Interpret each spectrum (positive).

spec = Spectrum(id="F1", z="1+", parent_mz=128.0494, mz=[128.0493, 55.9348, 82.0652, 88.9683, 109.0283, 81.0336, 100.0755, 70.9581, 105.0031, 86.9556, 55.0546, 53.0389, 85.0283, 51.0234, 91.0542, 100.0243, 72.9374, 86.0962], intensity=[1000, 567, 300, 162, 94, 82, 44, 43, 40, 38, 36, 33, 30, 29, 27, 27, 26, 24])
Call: Ion formula C9H6N+; adduct and structure open. This ion alone may not settle the call. tR 140 s.

spec = Spectrum(id="F2", z="1+", parent_mz=295.0776, mz=[295.0779, 149.0597, 212.0046, 126.0219, 108.0114, 165.0543, 163.0752, 142.0686, 84.0810, 241.1223, 277.1432, 86.9899, 190.1225, 136.0757, 58.9955, 131.0493, 193.9928, 175.0750], intensity=[1000, 835, 770, 545, 443, 369, 250, 234, 226, 143, 122, 85, 83, 79, 70, 69, 64, 64], ann=["precursor", "C9H9O2+", "C5H10NO4S2+", "C2H8NO3S+", "C2H6NO2S+", "C9H9O3+", "", "C7H12NS+", "C5H10N+", "", "", "C3H3OS+", "", "C8H10NO+", "C2H3S+", "C9H7O+", "", ""])
Call: Likely formula C10H18N2O4S2 ([M+H]+, ion C10H19N2O4S2+). This scan alone may not settle the call. tR 141 s.
Structure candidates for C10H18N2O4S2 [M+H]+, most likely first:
CCC(C)C1=NC(C(=O)NCCS(=O)(=O)O)CS1 (34%)
not listed (66%)

spec = Spectrum(id="F3", z="1+", parent_mz=294.1691, mz=[294.1694, 149.0596, 165.0546, 163.0755, 126.0220, 212.0049, 259.1326, 190.1222, 241.1215, 108.0111, 137.0599, 208.1336, 84.0808, 277.1425, 147.0439, 131.0485, 164.0705, 161.0599], intensity=[1000, 488, 281, 138, 121, 116, 91, 81, 78, 76, 72, 70, 65, 65, 34, 30, 30, 27], ann=["precursor", "C9H9O2+", "C9H9O3+", "C10H11O2+", "", "", "C16H19O3+", "C12H16NO+", "C16H17O2+", "", "C8H9O2+", "C12H18NO2+", "C5H10N+", "C16H21O4+", "C9H7O2+", "C9H7O+", "C9H10NO2+", "C10H9O2+"])
Call: Tentative composition C16H24NO4+. tR 142 s.

spec = Spectrum(id="F4", z="1+", parent_mz=415.1294, mz=[317.1525, 159.0587, 261.1266, 184.0967, 99.0554, 84.0809, 142.0863, 117.0367, 215.0850, 86.0965, 243.1165, 114.0373, 175.0535, 88.0216], intensity=[1000, 263, 144, 113, 109, 77, 69, 41, 38, 36, 34, 34, 31, 30], ann=["C14H25N2O4S+", "C6H11N2OS+", "C11H21N2O3S+", "C9H14NO3+", "C4H7N2O+", "C5H10N+", "C7H12NO2+", "C5H9OS+", "", "", "", "", "", ""])
Call: Likely CCC(=O)SCCNC(=O)CCNC(=O)C(O)C(C)(C)COP(=O)(O)O (C14H27N2O8PS, [M+H]+). tR 143 s.
Structure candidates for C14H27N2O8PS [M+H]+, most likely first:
CCC(=O)SCCNC(=O)CCNC(=O)C(O)C(C)(C)COP(=O)(O)O (75%)
not listed (25%)

spec = Spectrum(id="F5", z="1+", parent_mz=309.1802, mz=[309.1797, 209.1284, 101.0596, 84.0809, 55.0548, 177.0545, 109.0762, 147.0912, 110.0714, 86.0968, 120.0811, 70.0653, 291.1207, 118.0321, 142.1714, 180.1380, 150.0021, 145.0274], intensity=[1000, 263, 73, 63, 48, 45, 42, 36, 19, 17, 17, 15, 12, 10, 9, 9, 9, 9], ann=["precursor", "C11H17N2O2+", "C5H9O2+", "C5H10N+", "C4H7+", "C10H9O3+", "C6H9N2+", "C9H11N2+", "", "C5H12N+", "C8H10N+", "C4H8N+", "", "", "", "", "", ""])
Call: Tentative composition C16H25N2O4+. This scan alone may not settle the call. tR 143 s.

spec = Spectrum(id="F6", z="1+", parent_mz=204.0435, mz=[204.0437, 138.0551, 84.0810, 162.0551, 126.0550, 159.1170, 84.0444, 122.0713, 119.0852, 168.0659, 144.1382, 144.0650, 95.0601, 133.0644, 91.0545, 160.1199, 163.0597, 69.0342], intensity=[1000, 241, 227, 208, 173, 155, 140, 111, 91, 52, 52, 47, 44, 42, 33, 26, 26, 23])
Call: Tentative composition C6H10N3O3S+. This scan alone may not settle the call. tR 143 s.

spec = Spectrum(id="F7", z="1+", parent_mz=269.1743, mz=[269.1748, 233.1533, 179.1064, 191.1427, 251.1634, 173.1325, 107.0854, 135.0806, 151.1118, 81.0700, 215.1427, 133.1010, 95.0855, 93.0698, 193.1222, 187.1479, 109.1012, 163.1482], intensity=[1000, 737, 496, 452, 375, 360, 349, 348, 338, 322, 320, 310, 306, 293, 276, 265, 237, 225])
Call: Neutral losses: H2O to 251.1634, 2 H2O to 233.1533, 3 H2O to 215.1427. By mass alone: 163.1482 C12H19+, 151.1118 C10H15O+, 135.0806 C9H11O+, 133.1010 C10H13+, 109.1012 C8H13+, 107.0854 C8H11+, 95.0855 C7H11+, 93.0698 C7H9+, 81.0700 C6H9+. tR 143 s.

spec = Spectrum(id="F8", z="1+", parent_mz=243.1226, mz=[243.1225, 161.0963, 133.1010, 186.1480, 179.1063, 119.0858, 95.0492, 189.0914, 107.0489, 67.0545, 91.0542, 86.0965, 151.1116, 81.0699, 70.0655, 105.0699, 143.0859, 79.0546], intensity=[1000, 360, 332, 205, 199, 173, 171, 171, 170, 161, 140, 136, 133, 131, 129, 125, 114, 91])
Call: Neutral losses: 3 H2O to 189.0914, CH2O2 + H2O to 179.1063, C6H10O5 to 81.0699. By mass alone: 151.1116 C10H15O+, 133.1010 C10H13+, 119.0858 C9H11+, 107.0489 C7H7O+, 105.0699 C8H9+, 95.0492 C6H7O+, 91.0542 C7H7+, 86.0965 C5H12N+, 81.0699 C6H9+, 79.0546 C6H7+, 70.0655 C4H8N+, 67.0545 C5H7+. Possible markers: 91.0542 (benzyl or tropylium), 86.0965 (leucine or isoleucine immonium), 70.0655 (proline immonium). tR 144 s.

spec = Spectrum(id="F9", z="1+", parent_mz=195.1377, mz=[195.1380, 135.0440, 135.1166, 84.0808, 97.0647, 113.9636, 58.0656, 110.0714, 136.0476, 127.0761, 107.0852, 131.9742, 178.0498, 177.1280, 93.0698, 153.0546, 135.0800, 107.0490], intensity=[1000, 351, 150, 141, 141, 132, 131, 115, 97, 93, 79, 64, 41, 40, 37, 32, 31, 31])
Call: Neutral losses: H2O to 177.1280, C2H4O2 to 135.1166, C5H8 to 127.0761. By mass alone: 135.1166 C10H15+, 107.0852 C8H11+, 107.0490 C7H7O+, 97.0647 C6H9O+, 93.0698 C7H9+, 58.0656 C3H8N+. tR 145 s.

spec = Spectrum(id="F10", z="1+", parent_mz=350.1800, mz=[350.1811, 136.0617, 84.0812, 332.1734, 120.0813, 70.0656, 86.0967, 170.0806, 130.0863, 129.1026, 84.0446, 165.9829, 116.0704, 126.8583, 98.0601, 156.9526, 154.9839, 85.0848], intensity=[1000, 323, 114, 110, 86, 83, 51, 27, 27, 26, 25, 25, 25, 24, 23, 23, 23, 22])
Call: Tentative composition C15H28NO8+. This ion alone may not settle the call. tR 145 s.

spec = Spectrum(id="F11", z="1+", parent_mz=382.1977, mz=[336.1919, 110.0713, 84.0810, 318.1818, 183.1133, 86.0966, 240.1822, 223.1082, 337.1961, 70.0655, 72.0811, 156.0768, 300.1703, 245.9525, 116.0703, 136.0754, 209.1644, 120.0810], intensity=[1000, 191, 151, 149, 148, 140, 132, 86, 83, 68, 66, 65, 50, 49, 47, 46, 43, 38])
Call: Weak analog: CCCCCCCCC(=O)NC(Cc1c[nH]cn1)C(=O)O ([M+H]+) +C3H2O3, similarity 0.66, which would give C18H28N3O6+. Formula candidates: C18H28N3O6+ (score 0.40, explains 89%). Neutral losses: CH2O2 to 336.1919, CH2O2 + H2O to 318.1818. By mass alone: 156.0768 C6H10N3O2+, 110.0713 C5H8N3+, 86.0966 C5H12N+, 84.0810 C5H10N+, 72.0811 C4H10N+, 70.0655 C4H8N+. Possible markers: 110.0713 (histidine immonium), 84.0810 (lysine or pipecolate immonium). tR 146 s.

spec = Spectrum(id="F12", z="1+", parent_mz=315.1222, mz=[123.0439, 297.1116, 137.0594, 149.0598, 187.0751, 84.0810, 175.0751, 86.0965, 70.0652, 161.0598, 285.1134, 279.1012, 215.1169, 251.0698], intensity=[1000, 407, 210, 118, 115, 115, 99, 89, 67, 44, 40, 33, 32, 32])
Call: Neutral losses: H2O to 297.1116. By mass alone: 123.0439 C7H7O2+, 86.0965 C5H12N+, 84.0810 C5H10N+, 70.0652 C4H8N+. tR 146 s.

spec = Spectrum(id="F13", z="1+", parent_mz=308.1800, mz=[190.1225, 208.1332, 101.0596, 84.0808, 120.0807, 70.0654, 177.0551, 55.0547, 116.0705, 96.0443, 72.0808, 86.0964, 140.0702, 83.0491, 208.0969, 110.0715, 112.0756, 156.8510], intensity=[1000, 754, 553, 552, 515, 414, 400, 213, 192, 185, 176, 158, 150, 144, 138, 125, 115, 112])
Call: By mass alone: 120.0807 C8H10N+, 116.0705 C5H10NO2+, 112.0756 C6H10NO+, 110.0715 C5H8N3+, 101.0596 C5H9O2+, 96.0443 C5H6NO+, 86.0964 C5H12N+, 84.0808 C5H10N+, 83.0491 C5H7O+, 72.0808 C4H10N+, 70.0654 C4H8N+, 55.0547 C4H7+. Possible markers: 120.0807 (phenylalanine immonium), 86.0964 (leucine or isoleucine immonium), 84.0808 (lysine or pipecolate immonium). tR 147 s.

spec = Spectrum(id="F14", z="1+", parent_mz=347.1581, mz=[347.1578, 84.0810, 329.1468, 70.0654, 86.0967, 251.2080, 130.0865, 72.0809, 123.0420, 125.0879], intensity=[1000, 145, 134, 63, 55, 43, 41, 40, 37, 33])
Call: Neutral losses: H2O to 329.1468. By mass alone: 130.0865 C6H12NO2+, 86.0967 C5H12N+, 84.0810 C5H10N+, 72.0809 C4H10N+, 70.0654 C4H8N+. Possible markers: 86.0967 (leucine or isoleucine immonium), 84.0810 (lysine or pipecolate immonium), 70.0654 (proline immonium). tR 147 s.

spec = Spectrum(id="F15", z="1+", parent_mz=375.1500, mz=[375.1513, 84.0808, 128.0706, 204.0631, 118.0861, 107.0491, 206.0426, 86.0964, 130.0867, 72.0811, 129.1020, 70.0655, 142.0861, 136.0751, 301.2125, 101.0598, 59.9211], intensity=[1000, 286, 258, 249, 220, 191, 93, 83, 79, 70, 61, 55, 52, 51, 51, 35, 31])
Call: Formula candidates: C14H23N4O8+ (score 0.17, explains 92%). By mass alone: 142.0861 C7H12NO2+, 130.0867 C6H12NO2+, 129.1020 C6H13N2O+, 128.0706 C6H10NO2+, 118.0861 C5H12NO2+, 107.0491 C7H7O+, 101.0598 C5H9O2+, 86.0964 C5H12N+, 84.0808 C5H10N+, 72.0811 C4H10N+, 70.0655 C4H8N+. Possible markers: 86.0964 (leucine or isoleucine immonium), 84.0808 (lysine or pipecolate immonium), 70.0655 (proline immonium). tR 147 s.

spec = Spectrum(id="F16", z="1+", parent_mz=555.3177, mz=[100.0756, 555.3172, 537.3058, 155.1178, 171.1488, 421.2127, 225.0918], intensity=[1000, 381, 184, 170, 124, 81, 60], ann=["C5H10NO+", "precursor", "C30H41N4O5+", "C8H15N2O+", "C9H19N2O+", "C25H29N2O4+", "C15H13O2+"])
Call: Tentative composition C30H43N4O6+. This scan alone may not settle the call. tR 149 s.

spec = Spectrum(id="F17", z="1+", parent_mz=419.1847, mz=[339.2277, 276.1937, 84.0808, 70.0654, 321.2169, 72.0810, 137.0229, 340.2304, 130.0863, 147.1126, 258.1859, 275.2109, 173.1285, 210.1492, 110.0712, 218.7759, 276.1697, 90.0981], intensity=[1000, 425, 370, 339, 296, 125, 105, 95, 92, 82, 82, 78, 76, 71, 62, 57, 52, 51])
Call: Neutral losses: SO3 to 339.2277. By mass alone: 173.1285 C8H17N2O2+, 147.1126 C6H15N2O2+, 130.0863 C6H12NO2+, 110.0712 C5H8N3+, 84.0808 C5H10N+, 72.0810 C4H10N+, 70.0654 C4H8N+. Possible markers: 84.0808 (lysine or pipecolate immonium), 70.0654 (proline immonium). tR 149 s.

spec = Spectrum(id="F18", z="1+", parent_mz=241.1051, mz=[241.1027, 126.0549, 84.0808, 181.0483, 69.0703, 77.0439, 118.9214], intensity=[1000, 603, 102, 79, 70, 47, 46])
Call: By mass alone: 84.0808 C5H10N+, 69.0703 C5H9+. Possible markers: 84.0808 (lysine or pipecolate immonium). tR 149 s.

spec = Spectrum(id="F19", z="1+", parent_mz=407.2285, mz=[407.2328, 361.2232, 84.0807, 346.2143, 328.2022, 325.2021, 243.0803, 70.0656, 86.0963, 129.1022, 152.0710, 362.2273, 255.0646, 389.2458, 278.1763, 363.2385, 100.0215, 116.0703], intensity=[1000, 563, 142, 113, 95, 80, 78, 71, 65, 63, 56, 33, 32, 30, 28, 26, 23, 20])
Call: Formula candidates: C20H31N4O5+ (score 0.34, explains 67%). Neutral losses: CH2O2 to 361.2232. By mass alone: 152.0710 C8H10NO2+, 129.1022 C6H13N2O+, 86.0963 C5H12N+, 84.0807 C5H10N+, 70.0656 C4H8N+. Possible markers: 84.0807 (lysine or pipecolate immonium). tR 151 s.

spec = Spectrum(id="F20", z="1+", parent_mz=399.1272, mz=[399.1259, 157.0606, 84.0809, 70.0655, 86.0965, 129.1021, 110.0714, 279.0852, 156.0768, 60.0447, 166.0859, 72.0811, 129.0656, 111.0551, 116.0709, 148.0754, 356.1280, 84.0442], intensity=[1000, 153, 123, 115, 107, 103, 90, 58, 55, 44, 40, 38, 34, 27, 27, 26, 26, 23], ann=["precursor", "C6H9N2O3+", "C5H10N+", "C4H8N+", "C5H12N+", "C6H13N2O+", "C5H8N3+", "", "C6H10N3O2+", "C2H6NO+", "C9H12NO2+", "C4H10N+", "C5H9N2O2+", "C5H7N2O+", "C5H10NO2+", "C9H10NO+", "", "C4H6NO+"])
Call: [M+Na]+ of C17H20N4O6; best candidate, uncertain: Riboflavin, Cc1cc2nc3c(=O)[nH]c(=O)nc-3n(CC(O)C(O)C(O)CO)c2cc1C. tR 151 s.
Structure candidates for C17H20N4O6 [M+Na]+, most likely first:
Riboflavin, Cc1cc2nc3c(=O)[nH]c(=O)nc-3n(CC(O)C(O)C(O)CO)c2cc1C (70%)
not listed (30%)

spec = Spectrum(id="F21", z="1+", parent_mz=337.1766, mz=[337.1757, 237.1236, 84.0810, 101.0595, 70.0654, 55.0546, 86.0965, 230.8114, 71.9637, 272.0416], intensity=[1000, 597, 137, 55, 48, 43, 40, 32, 30, 29], ann=["precursor", "C12H17N2O3+", "C5H10N+", "C5H9O2+", "C4H8N+", "C4H7+", "C5H12N+", "", "", ""])
Call: Tentative composition C17H25N2O5+. This scan alone may not settle the call. tR 151 s.

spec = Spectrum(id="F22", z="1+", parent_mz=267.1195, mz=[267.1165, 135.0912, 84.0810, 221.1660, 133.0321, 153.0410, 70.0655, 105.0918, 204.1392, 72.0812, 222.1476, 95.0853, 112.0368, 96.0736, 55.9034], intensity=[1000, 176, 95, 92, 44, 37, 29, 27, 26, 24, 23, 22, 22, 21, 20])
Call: By mass alone: 135.0912 C8H11N2+, 95.0853 C7H11+, 72.0812 C4H10N+, 70.0655 C4H8N+. Possible markers: 70.0655 (proline immonium). tR 151 s.

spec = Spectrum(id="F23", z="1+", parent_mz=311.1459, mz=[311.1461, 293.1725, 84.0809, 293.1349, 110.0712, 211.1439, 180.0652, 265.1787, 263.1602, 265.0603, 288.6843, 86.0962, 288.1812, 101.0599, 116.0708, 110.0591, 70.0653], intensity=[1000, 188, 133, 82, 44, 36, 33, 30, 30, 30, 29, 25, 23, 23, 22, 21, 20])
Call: Neutral losses: H2O to 293.1349. By mass alone: 116.0708 C5H10NO2+, 110.0712 C5H8N3+, 101.0599 C5H9O2+, 86.0962 C5H12N+, 84.0809 C5H10N+, 70.0653 C4H8N+. Possible markers: 110.0712 (histidine immonium), 84.0809 (lysine or pipecolate immonium). tR 152 s.

spec = Spectrum(id="F24", z="1+", parent_mz=333.1815, mz=[333.1808, 233.1283, 123.0440, 84.0809, 101.0600, 133.0759, 55.0546, 297.1129, 140.0701, 86.0959, 70.0654, 116.0704, 112.0757, 190.0864, 149.0596, 120.0807, 175.0745, 150.0915], intensity=[1000, 281, 154, 95, 32, 32, 31, 29, 28, 25, 24, 23, 23, 22, 22, 21, 20, 20], ann=["precursor", "C13H17N2O2+", "C7H7O2+", "C5H10N+", "C5H9O2+", "C8H9N2+", "C4H7+", "", "C7H10NO2+", "C5H12N+", "C4H8N+", "C5H10NO2+", "C6H10NO+", "C11H12NO2+", "C9H9O2+", "C8H10N+", "C11H11O2+", "C9H12NO+"])
Call: Tentative composition C18H25N2O4+. This scan alone may not settle the call. tR 152 s.

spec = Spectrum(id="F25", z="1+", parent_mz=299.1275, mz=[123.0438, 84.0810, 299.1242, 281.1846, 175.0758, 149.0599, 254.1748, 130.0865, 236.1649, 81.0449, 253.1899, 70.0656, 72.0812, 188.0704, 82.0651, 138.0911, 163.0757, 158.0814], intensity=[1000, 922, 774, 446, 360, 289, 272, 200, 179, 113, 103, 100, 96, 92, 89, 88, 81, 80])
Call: By mass alone: 138.0911 C8H12NO+, 130.0865 C6H12NO2+, 123.0438 C7H7O2+, 84.0810 C5H10N+, 82.0651 C5H8N+, 81.0449 C4H5N2+, 72.0812 C4H10N+, 70.0656 C4H8N+. Possible markers: 84.0810 (lysine or pipecolate immonium). tR 152 s.

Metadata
Source: Mus musculus
Mass spectrometer: Q Exactive
Time: pre sleep deprivation
Material: stool
Extract: methanol-water (1:1)
Strain: C57BL/6N
Latitude and longitude as deposited: 42.06 N, 87.67 W
Treatment: MV
Method: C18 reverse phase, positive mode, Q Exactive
Sleep: sleep deprivation
Project: ONR Primary - Stool
